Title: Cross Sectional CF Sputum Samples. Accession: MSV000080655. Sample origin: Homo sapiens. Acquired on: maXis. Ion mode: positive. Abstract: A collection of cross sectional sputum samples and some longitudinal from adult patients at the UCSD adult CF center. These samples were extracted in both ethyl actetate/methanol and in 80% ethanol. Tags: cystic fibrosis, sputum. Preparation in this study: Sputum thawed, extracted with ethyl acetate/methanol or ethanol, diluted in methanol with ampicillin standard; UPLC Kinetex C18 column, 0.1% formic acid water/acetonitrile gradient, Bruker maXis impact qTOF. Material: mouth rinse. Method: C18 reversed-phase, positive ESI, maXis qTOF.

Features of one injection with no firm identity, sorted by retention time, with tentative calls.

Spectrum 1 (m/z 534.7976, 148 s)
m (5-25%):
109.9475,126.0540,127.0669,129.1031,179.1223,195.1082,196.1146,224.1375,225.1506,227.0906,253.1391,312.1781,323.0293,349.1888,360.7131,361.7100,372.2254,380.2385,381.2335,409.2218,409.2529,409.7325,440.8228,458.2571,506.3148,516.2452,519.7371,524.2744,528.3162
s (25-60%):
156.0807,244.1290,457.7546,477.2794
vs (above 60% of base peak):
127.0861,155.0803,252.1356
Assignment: Not annotated.

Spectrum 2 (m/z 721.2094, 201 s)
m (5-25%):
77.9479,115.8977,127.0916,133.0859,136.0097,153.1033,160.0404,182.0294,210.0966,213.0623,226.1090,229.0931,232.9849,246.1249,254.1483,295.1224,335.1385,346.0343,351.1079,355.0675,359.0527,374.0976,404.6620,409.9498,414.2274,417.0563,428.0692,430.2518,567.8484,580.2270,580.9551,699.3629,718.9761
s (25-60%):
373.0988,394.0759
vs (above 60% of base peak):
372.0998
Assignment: Ion formula probably C32H38N6NaO8S2+.
Annotated peaks: 153.1033 C8H13N2O+

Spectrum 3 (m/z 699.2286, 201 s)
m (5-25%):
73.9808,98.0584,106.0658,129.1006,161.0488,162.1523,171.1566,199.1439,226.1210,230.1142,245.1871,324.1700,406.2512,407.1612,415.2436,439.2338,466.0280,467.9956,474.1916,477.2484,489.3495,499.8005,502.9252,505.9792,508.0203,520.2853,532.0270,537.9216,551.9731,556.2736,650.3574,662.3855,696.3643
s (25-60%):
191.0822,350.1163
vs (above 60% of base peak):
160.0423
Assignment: [M+H]+ of C32H38N6O8S2; probably CC1(C)SC(C(NC(=O)C(N)c2ccccc2)C(=O)NC(C(=O)NC2C(=O)N3C2SC(C)(C)C3C(=O)O)c2ccccc2)NC1C(=O)O or a near isomer.
Annotated peaks: 106.0658 C7H8N+; 160.0423 C6H10NO2S+; 161.0488 C4H9N4OS+; 191.0822 C10H11N2O2+; 199.1439 C10H19N2O2+; 230.1142 C9H16N3O4+; 245.1871 C12H25N2O3+; 466.0280 C20H12N5O5S2+
Candidates for C32H38N6O8S2 [M+H]+, with the chance of each: CC1(C)SC(C(NC(=O)C(N)c2ccccc2)C(=O)NC(C(=O)NC2C(=O)N3C2SC(C)(C)C3C(=O)O)c2ccccc2)NC1C(=O)O: 0.72; not listed: 0.28

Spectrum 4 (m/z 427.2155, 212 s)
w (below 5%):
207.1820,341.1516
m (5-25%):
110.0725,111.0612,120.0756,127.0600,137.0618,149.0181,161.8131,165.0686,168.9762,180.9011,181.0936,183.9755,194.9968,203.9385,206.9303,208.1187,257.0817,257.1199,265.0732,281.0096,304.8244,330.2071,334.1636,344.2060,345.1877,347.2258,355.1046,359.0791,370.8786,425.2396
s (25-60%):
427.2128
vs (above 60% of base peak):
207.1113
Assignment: Tentatively Paliperidone, Cc1nc2n(c(=O)c1CCN1CCC(c3noc4cc(F)ccc34)CC1)CCCC2O (C23H27FN4O3, [M+H]+). Class: Pyridopyrimidines.
Annotated peaks: 111.0612 C7H8F+; 120.0756 C3H10N3O2+; 137.0618 C5H10FO3+; 165.0686 C13H9+; 207.1113 C11H15N2O2+; 257.0817 C13H10FN4O+; 257.1199 C14H14FN4+; 345.1877 C21H26FO3+ loss of C2H2N4; 427.2128 precursor
Candidates for C23H27FN4O3 [M+H]+, with the chance of each: Paliperidone, Cc1nc2n(c(=O)c1CCN1CCC(c3noc4cc(F)ccc34)CC1)CCCC2O: 0.62; 7-Hydroxyrisperidone, Cc1nc2n(c(=O)c1CCN1CCC(c3noc4cc(F)ccc34)CC1)CC(O)CC2: 0.09; not listed: 0.29

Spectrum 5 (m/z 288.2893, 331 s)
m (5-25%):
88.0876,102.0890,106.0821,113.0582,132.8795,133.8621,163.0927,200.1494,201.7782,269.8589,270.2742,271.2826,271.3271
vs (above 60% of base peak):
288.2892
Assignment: Ion formula probably C17H38NO2+.

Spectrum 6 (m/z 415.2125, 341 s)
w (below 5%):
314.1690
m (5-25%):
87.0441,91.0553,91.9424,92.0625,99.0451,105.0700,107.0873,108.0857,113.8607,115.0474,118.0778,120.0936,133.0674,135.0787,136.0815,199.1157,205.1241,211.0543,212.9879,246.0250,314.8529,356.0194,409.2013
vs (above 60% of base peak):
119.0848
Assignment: Ion C24H31O6+, likely [M+H]+ of C24H30O6; structure open.
Annotated peaks: 87.0441 C4H7O2+; 91.0553 C7H7+; 99.0451 C5H7O2+; 105.0700 C8H9+; 118.0778 C9H10+•; 119.0848 C9H11+

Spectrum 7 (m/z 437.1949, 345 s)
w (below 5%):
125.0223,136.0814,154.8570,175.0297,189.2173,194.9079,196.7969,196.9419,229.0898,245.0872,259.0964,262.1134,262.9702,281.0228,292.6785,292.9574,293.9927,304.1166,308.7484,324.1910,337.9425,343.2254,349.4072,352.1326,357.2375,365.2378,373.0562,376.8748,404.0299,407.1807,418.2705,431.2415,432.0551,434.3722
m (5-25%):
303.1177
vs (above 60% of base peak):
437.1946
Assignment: Ion formula probably C24H30NaO6+. Another ion of the same compound would help confirm this.

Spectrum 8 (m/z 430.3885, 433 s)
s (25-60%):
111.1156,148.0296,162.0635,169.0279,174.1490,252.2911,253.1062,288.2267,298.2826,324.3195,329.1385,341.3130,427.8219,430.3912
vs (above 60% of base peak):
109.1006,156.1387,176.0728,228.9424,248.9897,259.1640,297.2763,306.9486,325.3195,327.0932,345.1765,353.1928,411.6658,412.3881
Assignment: Ion formula probably C25H52NO4+.

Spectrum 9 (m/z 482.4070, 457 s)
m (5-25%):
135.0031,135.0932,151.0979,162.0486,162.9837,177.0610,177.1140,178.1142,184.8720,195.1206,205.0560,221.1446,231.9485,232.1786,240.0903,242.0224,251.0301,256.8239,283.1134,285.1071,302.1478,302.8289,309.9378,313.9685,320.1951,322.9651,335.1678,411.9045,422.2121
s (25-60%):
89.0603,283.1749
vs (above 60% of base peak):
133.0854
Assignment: Ion formula probably C25H56NO7+. The call may need more than this one scan. Much of the strong signal is not assigned to this ion.

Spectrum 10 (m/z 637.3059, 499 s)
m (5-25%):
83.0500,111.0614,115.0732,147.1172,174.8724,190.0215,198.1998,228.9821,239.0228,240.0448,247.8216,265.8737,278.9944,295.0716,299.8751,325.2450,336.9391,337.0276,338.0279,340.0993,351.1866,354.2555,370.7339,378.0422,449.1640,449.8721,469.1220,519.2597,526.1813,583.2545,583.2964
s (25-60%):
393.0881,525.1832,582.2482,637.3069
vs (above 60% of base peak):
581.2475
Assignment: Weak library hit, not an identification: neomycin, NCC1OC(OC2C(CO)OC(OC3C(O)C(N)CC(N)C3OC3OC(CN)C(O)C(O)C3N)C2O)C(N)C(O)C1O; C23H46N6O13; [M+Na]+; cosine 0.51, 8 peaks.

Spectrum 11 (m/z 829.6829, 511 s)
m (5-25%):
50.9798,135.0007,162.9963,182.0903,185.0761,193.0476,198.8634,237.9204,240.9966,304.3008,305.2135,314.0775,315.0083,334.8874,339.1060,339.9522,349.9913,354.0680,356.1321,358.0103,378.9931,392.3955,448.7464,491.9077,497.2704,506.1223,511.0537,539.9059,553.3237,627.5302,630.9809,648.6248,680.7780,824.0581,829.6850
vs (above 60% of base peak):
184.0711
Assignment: Ion formula probably C48H95NO7P+. What was isolated is the M+1 isotope of that ion.

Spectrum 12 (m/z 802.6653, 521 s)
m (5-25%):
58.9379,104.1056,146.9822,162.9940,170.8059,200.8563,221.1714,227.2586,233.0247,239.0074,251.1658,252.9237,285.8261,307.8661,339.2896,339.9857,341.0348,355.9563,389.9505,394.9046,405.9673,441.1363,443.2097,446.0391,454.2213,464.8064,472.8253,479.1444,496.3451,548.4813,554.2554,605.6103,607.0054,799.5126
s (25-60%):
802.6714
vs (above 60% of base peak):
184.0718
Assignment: A weak lead: PC O-38:1, C46H92NO7P, [M+H]+.
Annotated peaks: 184.0718 C9H12O4+•; 251.1658 C15H23O3+; 339.2896 C21H39O3+; 548.4813 C31H67NO4P+; 802.6714 precursor

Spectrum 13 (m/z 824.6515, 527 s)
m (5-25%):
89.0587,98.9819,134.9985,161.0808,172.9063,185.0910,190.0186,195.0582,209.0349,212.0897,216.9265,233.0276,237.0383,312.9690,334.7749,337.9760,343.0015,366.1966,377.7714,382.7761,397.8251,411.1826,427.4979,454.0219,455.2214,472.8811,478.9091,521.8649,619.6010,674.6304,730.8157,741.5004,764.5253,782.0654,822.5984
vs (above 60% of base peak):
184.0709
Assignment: Ion formula probably C48H91NO7P+.

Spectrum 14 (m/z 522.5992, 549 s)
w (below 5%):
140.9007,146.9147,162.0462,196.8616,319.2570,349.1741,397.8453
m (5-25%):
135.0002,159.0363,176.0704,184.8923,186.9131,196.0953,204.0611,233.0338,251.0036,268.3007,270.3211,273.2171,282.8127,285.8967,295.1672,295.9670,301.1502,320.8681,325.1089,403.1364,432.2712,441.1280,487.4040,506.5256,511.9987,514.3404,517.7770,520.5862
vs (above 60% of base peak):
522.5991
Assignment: Ion formula probably C36H76N+. The call may need more than this one scan.

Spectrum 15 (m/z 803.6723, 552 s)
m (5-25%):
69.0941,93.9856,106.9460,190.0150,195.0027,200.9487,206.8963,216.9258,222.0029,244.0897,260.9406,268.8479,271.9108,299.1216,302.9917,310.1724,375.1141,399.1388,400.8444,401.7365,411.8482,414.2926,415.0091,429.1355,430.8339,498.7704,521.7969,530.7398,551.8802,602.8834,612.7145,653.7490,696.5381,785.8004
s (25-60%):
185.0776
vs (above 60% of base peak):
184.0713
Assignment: Ion formula probably C46H93NO7P+. What was isolated is the M+1 isotope of that ion.
